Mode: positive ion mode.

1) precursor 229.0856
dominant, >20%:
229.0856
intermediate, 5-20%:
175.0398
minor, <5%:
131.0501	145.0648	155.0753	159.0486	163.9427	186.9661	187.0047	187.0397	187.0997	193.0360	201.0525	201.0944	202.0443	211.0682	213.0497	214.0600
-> Composition C14H13O3+; not identified further. Elutes at 1.0 min.

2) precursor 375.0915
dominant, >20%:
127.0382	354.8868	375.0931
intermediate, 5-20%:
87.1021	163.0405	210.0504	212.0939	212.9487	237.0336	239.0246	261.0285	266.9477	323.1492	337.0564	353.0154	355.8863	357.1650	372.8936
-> Tentative composition C15H19O11+. This scan alone may not settle the call. Elutes at 1.3 min.

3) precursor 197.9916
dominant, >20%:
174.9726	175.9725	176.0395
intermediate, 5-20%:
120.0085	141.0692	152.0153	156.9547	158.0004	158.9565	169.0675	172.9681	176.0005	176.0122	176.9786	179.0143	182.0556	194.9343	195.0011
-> Likely inorganic or metal-containing ion. This scan alone may not settle the call. Elutes at 0.8 min.

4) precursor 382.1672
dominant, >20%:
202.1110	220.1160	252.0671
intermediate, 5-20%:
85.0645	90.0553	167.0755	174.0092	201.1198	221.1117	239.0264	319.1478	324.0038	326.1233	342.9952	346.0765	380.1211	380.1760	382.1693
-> Composition C15H28NO10+; not identified further. This scan alone may not settle the call. Elutes at 1.4 min.

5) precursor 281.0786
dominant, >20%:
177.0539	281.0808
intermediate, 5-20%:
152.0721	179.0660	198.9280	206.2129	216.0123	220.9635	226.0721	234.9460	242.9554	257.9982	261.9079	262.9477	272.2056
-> Tentative composition C15H14NaO4+. Another ion of the same compound would help confirm this. Elutes at 0.7 min.

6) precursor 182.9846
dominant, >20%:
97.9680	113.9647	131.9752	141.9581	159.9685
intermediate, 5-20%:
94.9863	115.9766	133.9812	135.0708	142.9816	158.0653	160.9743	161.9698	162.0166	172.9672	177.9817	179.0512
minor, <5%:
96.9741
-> Likely inorganic or metal-containing ion. Elutes at 1.3 min.

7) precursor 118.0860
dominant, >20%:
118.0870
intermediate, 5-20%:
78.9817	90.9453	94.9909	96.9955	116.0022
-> Tentative composition C5H12NO2+. Elutes at 0.8 min.

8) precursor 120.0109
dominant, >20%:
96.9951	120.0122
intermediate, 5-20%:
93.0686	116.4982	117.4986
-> Tentative composition C3H6NO2S+. This scan alone may not settle the call. Elutes at 0.6 min.

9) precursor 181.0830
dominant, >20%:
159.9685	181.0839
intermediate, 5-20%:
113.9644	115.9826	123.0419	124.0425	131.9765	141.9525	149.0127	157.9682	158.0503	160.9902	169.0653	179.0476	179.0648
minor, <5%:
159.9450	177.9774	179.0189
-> Likely inorganic or metal-containing ion. This scan alone may not settle the call. Elutes at 1.5 min.

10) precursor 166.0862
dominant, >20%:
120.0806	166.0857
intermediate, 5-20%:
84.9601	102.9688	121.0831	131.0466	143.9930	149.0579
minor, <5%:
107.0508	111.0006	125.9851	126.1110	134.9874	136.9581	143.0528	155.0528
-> Likely Phenylalanine, NC(Cc1ccccc1)C(=O)O (C9H11NO2, [M+H]+). This scan alone may not settle the call. Elutes at 0.8 min.
Chance of each structure for C9H11NO2 [M+H]+: Phenylalanine, NC(Cc1ccccc1)C(=O)O 0.84; other 0.16
Assigned peaks: 166.0857 = precursor; 120.0806 = C8H10N+ phenylalanine immonium

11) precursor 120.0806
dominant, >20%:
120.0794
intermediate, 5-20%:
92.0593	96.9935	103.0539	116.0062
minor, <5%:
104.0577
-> Composition C8H10N+; not identified further. Elutes at 0.8 min.

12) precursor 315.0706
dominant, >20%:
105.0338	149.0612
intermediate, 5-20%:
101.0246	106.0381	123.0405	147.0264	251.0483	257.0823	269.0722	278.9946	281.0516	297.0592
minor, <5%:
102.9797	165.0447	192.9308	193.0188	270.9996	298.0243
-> Tentative composition C13H15O9+. Another ion of the same compound would help confirm this. Elutes at 1.2 min.
Assigned peaks: 297.0592 = C13H13O8+ (loss of H2O); 105.0338 = C7H5O+; 101.0246 = C4H5O3+

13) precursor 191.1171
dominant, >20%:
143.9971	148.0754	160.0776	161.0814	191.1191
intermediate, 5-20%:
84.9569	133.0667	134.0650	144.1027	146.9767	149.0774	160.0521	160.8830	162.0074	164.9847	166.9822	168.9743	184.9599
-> C11H15N2O+; most likely C11H14N2O as [M+H]+. No structure assigned. Some main peaks are unassigned, so the spectrum may be mixed. Elutes at 0.8 min.

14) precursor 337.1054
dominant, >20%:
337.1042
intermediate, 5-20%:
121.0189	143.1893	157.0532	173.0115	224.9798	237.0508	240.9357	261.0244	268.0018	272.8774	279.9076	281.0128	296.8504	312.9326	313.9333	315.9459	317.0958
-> Tentative composition C18H18NaO5+. Another ion of the same compound would help confirm this. Elutes at 1.0 min.

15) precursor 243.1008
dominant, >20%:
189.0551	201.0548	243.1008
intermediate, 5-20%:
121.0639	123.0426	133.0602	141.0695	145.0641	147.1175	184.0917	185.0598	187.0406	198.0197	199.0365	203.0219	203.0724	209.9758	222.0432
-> Tentative composition C15H15O3+. Elutes at 1.1 min.

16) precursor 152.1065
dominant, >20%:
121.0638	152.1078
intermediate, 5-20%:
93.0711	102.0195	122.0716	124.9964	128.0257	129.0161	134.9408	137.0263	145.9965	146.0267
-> Composition C9H14NO+; not identified further. This scan alone may not settle the call. Elutes at 0.6 min.
Assigned peaks: 152.1078 = precursor; 121.0638 = C8H9O+ (loss of CH5N); 93.0711 = C7H9+ (loss of C2H5NO)

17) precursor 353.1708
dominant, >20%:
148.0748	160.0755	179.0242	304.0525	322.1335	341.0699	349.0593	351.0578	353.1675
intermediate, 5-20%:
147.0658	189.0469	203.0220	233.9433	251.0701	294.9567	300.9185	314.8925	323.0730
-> Composition C17H25N2O6+; not identified further. This scan alone may not settle the call. Some main peaks are unassigned, so the spectrum may be mixed. Elutes at 0.6 min.

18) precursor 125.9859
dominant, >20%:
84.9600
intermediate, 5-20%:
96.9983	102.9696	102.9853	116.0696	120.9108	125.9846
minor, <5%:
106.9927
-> Reads as calcium adduct ion (CaC3H4NO2+). This scan alone may not settle the call. Elutes at 1.0 min.

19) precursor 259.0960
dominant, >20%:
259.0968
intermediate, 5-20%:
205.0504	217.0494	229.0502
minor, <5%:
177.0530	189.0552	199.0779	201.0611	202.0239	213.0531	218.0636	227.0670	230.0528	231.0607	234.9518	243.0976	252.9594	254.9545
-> C15H15O4+; most likely C15H14O4 as [M+H]+. No structure assigned. Elutes at 0.6 min.
Chance of each structure for C15H14O4 [M+H]+: Ptaeroxylin, CC1=CCc2c(cc3oc(C)cc(=O)c3c2O)OC1 0.14; other 0.86
Assigned peaks: 259.0968 = precursor; 229.0502 = C13H9O4+ (loss of C2H6); 217.0494 = C12H9O4+ (loss of C3H6); 213.0531 = C13H9O3+ (loss of C2H6O); 205.0504 = C11H9O4+ (loss of C4H6); 189.0552 = C11H9O3+ (loss of C4H6O); 177.0530 = C10H9O3+ (loss of C5H6O)

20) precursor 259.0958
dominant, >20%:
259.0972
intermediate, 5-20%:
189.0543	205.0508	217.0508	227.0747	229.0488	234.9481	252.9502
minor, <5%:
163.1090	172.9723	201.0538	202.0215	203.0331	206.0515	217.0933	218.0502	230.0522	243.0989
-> C15H15O4+; most likely C15H14O4 as [M+H]+. No structure assigned. Elutes at 1.2 min.

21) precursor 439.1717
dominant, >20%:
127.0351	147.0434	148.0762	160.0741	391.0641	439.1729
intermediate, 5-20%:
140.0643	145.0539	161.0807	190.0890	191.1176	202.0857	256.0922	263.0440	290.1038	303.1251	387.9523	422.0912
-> C20H27N2O9+; most likely C20H26N2O9 as [M+H]+. No structure assigned. This scan alone may not settle the call. Elutes at 1.5 min.
Chance of each structure for C20H26N2O9 [M+H]+: CNCCc1c[nH]c2ccc(OC3OC(COC(=O)CC(=O)O)C(O)C(O)C3O)cc12 (in silico) 0.14; other 0.86
Assigned peaks: 439.1729 = precursor; 303.1251 = C17H19O5+; 290.1038 = C15H16NO5+; 202.0857 = C12H12NO2+; 191.1176 = C11H15N2O+; 161.0807 = C7H13O4+; 160.0741 = C10H10NO+; 148.0762 = C9H10NO+; 147.0434 = C9H7O2+

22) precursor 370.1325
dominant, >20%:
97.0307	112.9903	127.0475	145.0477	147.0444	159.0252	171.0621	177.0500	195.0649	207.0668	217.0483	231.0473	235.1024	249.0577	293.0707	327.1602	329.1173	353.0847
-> Composition C13H24NO11+; not identified further. This scan alone may not settle the call. Some main peaks are unassigned, so the spectrum may be mixed. Elutes at 1.5 min.

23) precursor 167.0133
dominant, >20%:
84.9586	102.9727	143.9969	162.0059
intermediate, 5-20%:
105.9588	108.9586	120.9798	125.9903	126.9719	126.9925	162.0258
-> Likely inorganic or metal-containing ion. Elutes at 1.1 min.

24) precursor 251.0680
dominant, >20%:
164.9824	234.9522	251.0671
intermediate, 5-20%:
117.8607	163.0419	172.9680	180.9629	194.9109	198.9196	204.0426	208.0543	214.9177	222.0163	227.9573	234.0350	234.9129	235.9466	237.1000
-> Composition C14H12NaO3+; not identified further. Another ion of the same compound would help confirm this. Some main peaks are unassigned, so the spectrum may be mixed. Elutes at 1.0 min.

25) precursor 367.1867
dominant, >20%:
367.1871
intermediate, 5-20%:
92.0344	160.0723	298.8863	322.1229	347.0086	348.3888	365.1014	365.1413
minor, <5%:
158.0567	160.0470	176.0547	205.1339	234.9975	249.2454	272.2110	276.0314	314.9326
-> Composition C18H27N2O6+; not identified further. This scan alone may not settle the call. Elutes at 0.7 min.

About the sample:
Organism or sample type: Citrus sinensis
Instrument: maXis 4G
Study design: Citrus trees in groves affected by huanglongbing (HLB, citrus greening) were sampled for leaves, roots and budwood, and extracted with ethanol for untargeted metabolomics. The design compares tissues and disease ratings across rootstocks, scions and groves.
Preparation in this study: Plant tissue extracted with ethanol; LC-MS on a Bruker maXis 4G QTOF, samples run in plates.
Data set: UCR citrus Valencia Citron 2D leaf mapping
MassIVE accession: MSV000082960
